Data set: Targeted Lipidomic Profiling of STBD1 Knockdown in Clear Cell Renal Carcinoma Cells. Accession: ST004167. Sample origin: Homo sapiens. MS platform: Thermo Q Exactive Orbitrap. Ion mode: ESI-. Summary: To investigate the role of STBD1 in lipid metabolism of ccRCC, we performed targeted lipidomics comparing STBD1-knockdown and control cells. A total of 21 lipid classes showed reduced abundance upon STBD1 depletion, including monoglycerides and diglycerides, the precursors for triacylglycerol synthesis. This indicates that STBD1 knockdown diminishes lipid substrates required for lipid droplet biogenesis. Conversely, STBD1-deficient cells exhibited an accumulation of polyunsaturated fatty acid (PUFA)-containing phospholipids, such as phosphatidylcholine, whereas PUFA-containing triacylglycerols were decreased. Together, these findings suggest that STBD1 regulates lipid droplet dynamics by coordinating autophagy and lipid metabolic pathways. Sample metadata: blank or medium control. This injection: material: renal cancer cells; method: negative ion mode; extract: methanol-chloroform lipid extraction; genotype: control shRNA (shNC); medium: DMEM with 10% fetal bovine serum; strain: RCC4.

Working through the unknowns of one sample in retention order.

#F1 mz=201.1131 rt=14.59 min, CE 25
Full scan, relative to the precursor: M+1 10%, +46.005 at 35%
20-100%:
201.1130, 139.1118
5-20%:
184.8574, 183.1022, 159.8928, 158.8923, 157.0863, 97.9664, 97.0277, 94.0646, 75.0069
Best ion formula, uncertain: C10H17O4-. This scan alone may not settle the call.

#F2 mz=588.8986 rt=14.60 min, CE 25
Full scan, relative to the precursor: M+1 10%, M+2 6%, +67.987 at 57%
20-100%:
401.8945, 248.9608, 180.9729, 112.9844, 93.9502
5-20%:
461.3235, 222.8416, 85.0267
Reads as inorganic or metal-containing ion.

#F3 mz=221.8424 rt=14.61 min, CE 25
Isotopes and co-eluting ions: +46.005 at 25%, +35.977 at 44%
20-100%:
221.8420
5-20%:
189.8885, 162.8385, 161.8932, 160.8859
Reads as inorganic or metal-containing ion.

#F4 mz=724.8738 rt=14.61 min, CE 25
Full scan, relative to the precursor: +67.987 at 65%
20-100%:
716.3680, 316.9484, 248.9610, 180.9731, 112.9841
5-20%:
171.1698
Likely salt cluster ion: C11H7O18F6Na8-.

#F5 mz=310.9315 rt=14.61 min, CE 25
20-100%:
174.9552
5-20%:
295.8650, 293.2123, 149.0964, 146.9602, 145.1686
Reads as inorganic or metal-containing ion. The spectrum may be mixed.

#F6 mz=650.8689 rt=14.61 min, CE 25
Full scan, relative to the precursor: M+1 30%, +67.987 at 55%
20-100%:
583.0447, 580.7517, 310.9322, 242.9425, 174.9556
Reads as inorganic or metal-containing ion.

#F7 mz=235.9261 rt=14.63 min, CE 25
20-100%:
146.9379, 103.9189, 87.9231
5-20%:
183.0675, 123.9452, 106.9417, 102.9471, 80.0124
Reads as inorganic or metal-containing ion.

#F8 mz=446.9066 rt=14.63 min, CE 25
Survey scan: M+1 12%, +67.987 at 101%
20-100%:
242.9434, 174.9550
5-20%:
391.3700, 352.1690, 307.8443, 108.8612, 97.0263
Reads as inorganic or metal-containing ion.
